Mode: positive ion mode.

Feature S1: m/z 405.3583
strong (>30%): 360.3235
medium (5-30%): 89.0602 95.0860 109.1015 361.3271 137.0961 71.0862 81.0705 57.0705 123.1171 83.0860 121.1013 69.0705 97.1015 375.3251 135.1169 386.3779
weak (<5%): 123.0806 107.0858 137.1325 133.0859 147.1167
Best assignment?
Best ion formula, uncertain: C23H49O5+. The call may need more than this one scan. RT 728 s.
Chance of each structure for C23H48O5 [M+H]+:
- 2-[2-[2-(2-pentadecoxyethoxy)ethoxy]ethoxy]ethanol, CCCCCCCCCCCCCCCOCCOCCOCCOCCO 27%
- not listed 73%

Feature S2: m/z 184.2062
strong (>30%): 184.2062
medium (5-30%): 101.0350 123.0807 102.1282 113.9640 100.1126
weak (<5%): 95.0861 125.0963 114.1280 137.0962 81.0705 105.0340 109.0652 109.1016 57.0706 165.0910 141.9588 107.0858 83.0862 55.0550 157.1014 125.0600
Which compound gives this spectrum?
Assigned ions: 114.1280 C7H16N+, 102.1282 C6H16N+, 100.1126 C6H14N+, 95.0861 C7H11+. Best ion formula, uncertain: C12H26N+. RT 735 s.

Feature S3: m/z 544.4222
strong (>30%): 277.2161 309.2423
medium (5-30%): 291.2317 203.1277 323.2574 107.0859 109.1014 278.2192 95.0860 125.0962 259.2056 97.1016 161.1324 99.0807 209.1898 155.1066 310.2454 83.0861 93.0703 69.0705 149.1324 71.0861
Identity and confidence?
Main product ions: 309.2423 C19H33O3+, 291.2317 C19H31O2+, 277.2161 C18H29O2+. Best ion formula, uncertain: C30H58NO7+. RT 724 s.

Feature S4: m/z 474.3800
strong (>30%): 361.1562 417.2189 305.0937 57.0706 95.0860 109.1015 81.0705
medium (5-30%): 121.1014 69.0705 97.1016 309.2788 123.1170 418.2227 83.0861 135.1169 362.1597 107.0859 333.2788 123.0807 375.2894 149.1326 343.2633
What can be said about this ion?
C26H52NO6+; most likely C26H48O6 as [M+NH4]+. No structure assigned. A better scan would help confirm this. RT 723 s.

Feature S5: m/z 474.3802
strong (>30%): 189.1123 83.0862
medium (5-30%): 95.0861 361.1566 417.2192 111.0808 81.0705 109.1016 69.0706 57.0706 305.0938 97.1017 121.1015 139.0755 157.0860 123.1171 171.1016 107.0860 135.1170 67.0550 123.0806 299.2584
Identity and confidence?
Fragment formulas: 189.1123 C9H17O4+, 111.0808 C7H11O+, 95.0861 C7H11+, 83.0862 C6H11+. C26H52NO6+; most likely C26H48O6 as [M+NH4]+. No structure assigned. RT 735 s.

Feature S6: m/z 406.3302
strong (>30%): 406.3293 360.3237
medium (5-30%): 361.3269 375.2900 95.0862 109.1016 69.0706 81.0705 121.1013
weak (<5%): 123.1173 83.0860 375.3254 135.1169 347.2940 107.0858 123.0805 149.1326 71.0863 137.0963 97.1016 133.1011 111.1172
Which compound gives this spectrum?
Best ion formula, uncertain: C23H45NNaO3+. Another ion of the same compound would help confirm this. RT 734 s.

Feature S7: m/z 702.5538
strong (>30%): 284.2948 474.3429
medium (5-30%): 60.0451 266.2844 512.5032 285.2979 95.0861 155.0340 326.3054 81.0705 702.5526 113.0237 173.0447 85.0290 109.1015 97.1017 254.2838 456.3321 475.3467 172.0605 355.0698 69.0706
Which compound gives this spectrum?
Fragment formulas: 512.5032 C32H66NO3+, 474.3429 C25H48NO7+, 284.2948 C18H38NO+, 266.2844 C18H36N+, 95.0861 C7H11+, 60.0451 C2H6NO+. Best ion formula, uncertain: C39H76NO9+. RT 734 s.

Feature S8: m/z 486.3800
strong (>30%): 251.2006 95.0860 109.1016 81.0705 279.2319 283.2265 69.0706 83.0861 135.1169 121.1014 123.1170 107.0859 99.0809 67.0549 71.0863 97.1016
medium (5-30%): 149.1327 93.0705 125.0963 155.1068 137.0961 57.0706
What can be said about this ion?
Assigned ions: 251.2006 C16H27O2+, 109.1016 C8H13+, 95.0860 C7H11+. C27H52NO6+; most likely C27H48O6 as [M+NH4]+. No structure assigned. RT 724 s.

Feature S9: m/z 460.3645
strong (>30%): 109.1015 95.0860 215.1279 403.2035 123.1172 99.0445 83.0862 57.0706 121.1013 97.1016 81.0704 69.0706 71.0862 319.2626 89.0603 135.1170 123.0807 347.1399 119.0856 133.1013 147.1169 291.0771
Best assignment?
C25H50NO6+; most likely C25H46O6 as [M+NH4]+. No structure assigned. A better scan would help confirm this. RT 732 s.

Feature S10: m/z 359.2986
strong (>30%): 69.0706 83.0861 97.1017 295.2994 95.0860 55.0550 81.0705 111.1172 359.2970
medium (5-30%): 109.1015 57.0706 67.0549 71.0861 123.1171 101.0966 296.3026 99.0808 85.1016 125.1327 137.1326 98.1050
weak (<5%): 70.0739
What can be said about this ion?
Low-mass fragments fit 111.1172 C8H15+, 109.1015 C8H13+, 97.1017 C7H13+, 95.0860 C7H11+, 83.0861 C6H11+, 81.0705 C6H9+, 69.0706 C5H9+, 55.0550 C4H7+. RT 726 s.

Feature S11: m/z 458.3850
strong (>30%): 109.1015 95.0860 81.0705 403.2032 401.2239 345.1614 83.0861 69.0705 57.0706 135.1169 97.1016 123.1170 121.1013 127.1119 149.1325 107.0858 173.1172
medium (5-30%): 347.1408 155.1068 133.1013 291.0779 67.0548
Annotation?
Fragments: 109.1015 C8H13+, 95.0860 C7H11+. C26H52NO5+; most likely C26H48O5 as [M+NH4]+. No structure assigned. RT 728 s.

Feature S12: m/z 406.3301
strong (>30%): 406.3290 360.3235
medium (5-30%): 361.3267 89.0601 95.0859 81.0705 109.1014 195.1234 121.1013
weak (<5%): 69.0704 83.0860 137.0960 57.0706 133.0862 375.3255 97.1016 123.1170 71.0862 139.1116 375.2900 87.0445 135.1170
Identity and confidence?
C23H45NNaO3+; most likely C23H45NO3 as [M+Na]+. No structure assigned. Another ion of the same compound would help confirm this. RT 728 s.

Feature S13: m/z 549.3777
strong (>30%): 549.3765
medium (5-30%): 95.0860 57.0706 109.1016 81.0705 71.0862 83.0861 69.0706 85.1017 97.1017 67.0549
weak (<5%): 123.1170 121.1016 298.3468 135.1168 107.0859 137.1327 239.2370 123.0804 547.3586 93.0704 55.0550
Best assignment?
Best ion formula, uncertain: C30H54NaO7+. Another ion of the same compound would help confirm this. RT 719 s.

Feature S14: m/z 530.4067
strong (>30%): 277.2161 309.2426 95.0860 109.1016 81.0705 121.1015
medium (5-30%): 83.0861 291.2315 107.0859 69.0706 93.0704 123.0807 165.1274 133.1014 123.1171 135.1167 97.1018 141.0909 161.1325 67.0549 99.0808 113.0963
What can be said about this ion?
Assigned ions: 309.2426 C19H33O3+, 277.2161 C18H29O2+, 109.1016 C8H13+, 95.0860 C7H11+. C29H56NO7+; most likely C29H52O7 as [M+NH4]+. No structure assigned. RT 728 s.

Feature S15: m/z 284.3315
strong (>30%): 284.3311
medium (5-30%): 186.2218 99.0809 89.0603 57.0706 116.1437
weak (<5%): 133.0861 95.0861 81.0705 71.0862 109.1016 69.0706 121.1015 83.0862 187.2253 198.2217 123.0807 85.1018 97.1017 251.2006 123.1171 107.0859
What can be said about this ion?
Best ion formula, uncertain: C19H42N+. A better scan would help confirm this. RT 733 s.

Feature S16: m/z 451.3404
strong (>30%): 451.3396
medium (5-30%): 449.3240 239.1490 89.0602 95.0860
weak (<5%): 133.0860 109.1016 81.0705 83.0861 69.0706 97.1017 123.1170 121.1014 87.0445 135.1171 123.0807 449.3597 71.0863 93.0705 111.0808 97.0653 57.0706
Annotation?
Ranked ion formulas (unconfirmed): C22H47N2O7+ 0.18. Low-mass fragments fit 123.1170 C9H15+, 109.1016 C8H13+, 97.1017 C7H13+, 95.0860 C7H11+, 89.0602 C4H9O2+, 83.0861 C6H11+, 81.0705 C6H9+, 69.0706 C5H9+. RT 732 s.

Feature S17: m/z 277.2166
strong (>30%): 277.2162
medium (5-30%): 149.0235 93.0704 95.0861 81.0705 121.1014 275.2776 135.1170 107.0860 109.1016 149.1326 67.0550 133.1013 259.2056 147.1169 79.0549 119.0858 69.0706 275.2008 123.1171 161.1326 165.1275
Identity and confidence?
Main product ions: 95.0861 C7H11+, 93.0704 C7H9+, 81.0705 C6H9+. Composition C18H29O2+; not identified further. RT 735 s.

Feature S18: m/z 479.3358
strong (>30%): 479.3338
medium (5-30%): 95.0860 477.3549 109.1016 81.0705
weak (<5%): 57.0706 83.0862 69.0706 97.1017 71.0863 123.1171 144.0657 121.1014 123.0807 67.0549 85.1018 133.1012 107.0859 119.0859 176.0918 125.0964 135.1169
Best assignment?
Main product ions: 109.1016 C8H13+, 95.0860 C7H11+. Best ion formula, uncertain: C26H48NaO6+. RT 728 s.

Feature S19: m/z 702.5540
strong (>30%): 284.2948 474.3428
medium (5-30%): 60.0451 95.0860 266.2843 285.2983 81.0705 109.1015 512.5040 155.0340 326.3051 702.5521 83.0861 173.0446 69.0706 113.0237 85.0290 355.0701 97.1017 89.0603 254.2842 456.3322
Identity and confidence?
Fragment formulas: 474.3428 C25H48NO7+, 284.2948 C18H38NO+, 266.2843 C18H36N+, 95.0860 C7H11+, 81.0705 C6H9+, 60.0451 C2H6NO+. Best ion formula, uncertain: C39H76NO9+. RT 727 s.

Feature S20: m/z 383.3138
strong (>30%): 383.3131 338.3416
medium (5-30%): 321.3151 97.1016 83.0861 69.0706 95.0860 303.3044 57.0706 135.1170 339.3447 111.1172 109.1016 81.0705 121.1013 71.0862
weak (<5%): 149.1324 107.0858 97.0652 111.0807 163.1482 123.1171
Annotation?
Best ion formula, uncertain: C21H44NaO4+. Another ion of the same compound would help confirm this. RT 724 s.

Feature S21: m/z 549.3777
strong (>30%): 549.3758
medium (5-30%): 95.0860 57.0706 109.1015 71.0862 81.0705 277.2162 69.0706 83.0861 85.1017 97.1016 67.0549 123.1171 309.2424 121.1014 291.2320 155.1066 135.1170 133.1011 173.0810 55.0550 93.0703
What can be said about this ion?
Best ion formula, uncertain: C30H54NaO7+. Another ion of the same compound would help confirm this. RT 731 s.

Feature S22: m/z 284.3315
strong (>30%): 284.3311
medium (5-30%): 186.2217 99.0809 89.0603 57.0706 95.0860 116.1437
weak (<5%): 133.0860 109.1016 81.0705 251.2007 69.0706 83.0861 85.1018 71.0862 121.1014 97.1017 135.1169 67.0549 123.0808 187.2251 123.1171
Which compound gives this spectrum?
Best ion formula, uncertain: C19H42N+. A better scan would help confirm this. RT 727 s.

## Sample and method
Listed for the study as a whole: Synechococcus, environmental samples
Acquired on: Q Exactive HF-X
Study design: Interlaboratory comparison of LC-MS analysis of marine dissolved organic matter and algal extracts. Runs are replicate injections of DOM samples and blanks from one lab in positive mode.
Preparation in this study: Solid-phase extracted (PPL) marine DOM samples; LC-MS/MS on Q Exactive HF-X, positive ionisation, MS2 acquisition.
Method: positive mode, MS2, Q Exactive HF-X
Data set: DOM Interlab-LCMS 2021 - lab 18
Tags: DOM, Interlab LCMS
Accession: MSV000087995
